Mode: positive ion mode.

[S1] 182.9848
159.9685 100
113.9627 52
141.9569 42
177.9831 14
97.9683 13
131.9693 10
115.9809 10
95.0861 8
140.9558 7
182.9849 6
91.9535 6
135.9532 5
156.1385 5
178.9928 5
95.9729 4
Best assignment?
Reads as inorganic or metal-containing ion. (p = 0.80). Observed at 679 s.

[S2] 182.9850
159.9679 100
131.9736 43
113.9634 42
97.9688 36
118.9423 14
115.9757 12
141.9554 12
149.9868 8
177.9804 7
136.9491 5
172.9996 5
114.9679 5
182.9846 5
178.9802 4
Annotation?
Reads as inorganic or metal-containing ion. (p = 0.80). Observed at 676 s.

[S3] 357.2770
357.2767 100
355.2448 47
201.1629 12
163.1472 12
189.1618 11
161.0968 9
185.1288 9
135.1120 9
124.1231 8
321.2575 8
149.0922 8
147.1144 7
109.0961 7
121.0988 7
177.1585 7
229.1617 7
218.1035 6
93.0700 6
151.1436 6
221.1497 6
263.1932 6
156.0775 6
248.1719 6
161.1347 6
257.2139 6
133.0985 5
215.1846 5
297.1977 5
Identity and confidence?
Best ion formula, uncertain: C24H37O2+. Observed at 704 s.

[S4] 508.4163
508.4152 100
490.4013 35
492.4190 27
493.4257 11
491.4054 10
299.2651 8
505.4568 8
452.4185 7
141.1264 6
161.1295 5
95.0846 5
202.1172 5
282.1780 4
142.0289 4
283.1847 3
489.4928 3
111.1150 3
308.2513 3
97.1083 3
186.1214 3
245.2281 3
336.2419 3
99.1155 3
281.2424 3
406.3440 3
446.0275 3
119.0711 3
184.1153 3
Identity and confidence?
Low-mass fragments fit 99.1155 C7H15+. No confident formula. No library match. Observed at 717 s.

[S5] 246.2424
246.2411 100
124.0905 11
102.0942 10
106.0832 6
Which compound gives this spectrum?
The ion is C14H32NO2+. Observed at 692 s.

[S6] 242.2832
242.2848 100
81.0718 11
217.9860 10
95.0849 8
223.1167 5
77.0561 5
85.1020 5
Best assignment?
Best ion formula, uncertain: C16H36N+. Observed at 705 s.

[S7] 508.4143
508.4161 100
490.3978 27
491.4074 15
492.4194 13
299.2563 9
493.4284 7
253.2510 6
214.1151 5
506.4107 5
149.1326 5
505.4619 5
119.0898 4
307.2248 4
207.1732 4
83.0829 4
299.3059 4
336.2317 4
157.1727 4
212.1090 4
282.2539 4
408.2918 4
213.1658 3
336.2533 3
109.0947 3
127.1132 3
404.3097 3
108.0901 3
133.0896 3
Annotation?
Low-mass fragments fit 149.1326 C11H17+. No confident formula. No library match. Observed at 715 s.

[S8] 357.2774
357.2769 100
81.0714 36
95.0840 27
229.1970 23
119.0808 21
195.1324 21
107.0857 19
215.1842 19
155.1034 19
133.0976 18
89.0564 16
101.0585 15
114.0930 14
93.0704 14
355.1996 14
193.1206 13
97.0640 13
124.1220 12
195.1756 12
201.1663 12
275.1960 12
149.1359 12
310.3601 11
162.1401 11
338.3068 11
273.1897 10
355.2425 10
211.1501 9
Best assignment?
Best ion formula, uncertain: C24H37O2+. Some main peaks are unassigned, so the spectrum may be mixed. Observed at 705 s.

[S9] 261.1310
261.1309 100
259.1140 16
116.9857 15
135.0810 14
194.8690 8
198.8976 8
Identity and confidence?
Best ion formula, uncertain: C10H22NaO6+. Another ion of the same compound would help confirm this. Observed at 683 s.

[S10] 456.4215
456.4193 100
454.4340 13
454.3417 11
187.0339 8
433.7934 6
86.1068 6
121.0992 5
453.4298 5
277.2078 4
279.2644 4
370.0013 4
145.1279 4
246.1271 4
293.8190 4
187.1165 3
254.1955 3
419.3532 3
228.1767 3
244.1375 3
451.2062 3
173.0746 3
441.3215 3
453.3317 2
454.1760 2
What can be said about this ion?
Best ion formula, uncertain: C31H54NO+. This scan alone may not settle the call. Observed at 703 s.

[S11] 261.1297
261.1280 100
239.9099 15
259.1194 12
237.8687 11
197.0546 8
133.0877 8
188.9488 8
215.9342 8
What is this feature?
Best ion formula, uncertain: C10H22NaO6+. Another ion of the same compound would help confirm this. Observed at 676 s.

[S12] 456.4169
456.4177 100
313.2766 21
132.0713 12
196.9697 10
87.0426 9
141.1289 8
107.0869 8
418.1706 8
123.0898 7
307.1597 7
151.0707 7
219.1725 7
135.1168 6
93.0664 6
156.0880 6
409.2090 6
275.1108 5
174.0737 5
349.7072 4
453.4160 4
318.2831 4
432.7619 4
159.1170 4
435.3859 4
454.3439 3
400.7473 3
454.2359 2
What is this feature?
Low-mass fragments fit 159.1170 C12H15+, 135.1168 C10H15+. No confident formula. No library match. Observed at 702 s.

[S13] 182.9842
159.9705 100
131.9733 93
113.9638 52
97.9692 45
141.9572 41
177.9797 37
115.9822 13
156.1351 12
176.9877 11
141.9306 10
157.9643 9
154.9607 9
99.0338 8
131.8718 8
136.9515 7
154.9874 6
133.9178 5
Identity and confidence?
Reads as inorganic or metal-containing ion. (p = 0.80). Observed at 678 s.

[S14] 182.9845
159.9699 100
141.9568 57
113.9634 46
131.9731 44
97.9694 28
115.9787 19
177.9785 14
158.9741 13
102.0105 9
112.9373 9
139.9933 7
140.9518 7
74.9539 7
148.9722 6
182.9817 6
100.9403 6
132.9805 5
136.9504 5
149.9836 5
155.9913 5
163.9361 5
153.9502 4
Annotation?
Reads as inorganic or metal-containing ion. (p = 0.80). Observed at 677 s.

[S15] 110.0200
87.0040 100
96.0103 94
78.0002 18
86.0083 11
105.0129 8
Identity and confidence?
Reads as magnesium adduct ion (MgC2H4N3O+). (p = 0.92). Observed at 673 s.

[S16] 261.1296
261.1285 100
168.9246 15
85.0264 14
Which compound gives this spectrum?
Best ion formula, uncertain: C10H22NaO6+. Another ion of the same compound would help confirm this. Observed at 679 s.

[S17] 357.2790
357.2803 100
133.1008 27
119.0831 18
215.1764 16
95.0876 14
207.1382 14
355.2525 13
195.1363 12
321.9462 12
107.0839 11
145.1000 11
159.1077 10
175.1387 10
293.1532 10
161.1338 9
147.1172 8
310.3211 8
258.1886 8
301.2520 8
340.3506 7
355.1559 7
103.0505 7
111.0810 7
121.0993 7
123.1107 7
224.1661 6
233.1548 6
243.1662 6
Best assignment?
Best ion formula, uncertain: C24H37O2+. Observed at 706 s.

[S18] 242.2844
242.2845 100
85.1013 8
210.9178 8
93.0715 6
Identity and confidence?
The ion is C16H36N+. Observed at 703 s.

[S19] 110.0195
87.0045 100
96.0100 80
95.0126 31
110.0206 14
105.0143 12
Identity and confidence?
Reads as magnesium adduct ion (MgC2H4N3O+). This scan alone may not settle the call. (p = 0.90). Observed at 674 s.

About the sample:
Species: Homo sapiens
Instrument: maXis
Study design: Fecal swab extracts from citizen-science participants were profiled by untargeted LC-MS/MS. The design compares people who reported no antibiotic use in the past year with those who used antibiotics recently.
Preparation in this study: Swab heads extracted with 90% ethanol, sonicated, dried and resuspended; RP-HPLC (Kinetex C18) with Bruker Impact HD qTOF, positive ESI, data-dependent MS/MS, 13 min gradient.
Extract: 90% ethanol
Material: feces (swab extract)
Method: RP C18 LC-MS/MS positive, maXis qTOF
Project: AMG 500 antibiotics 09222016
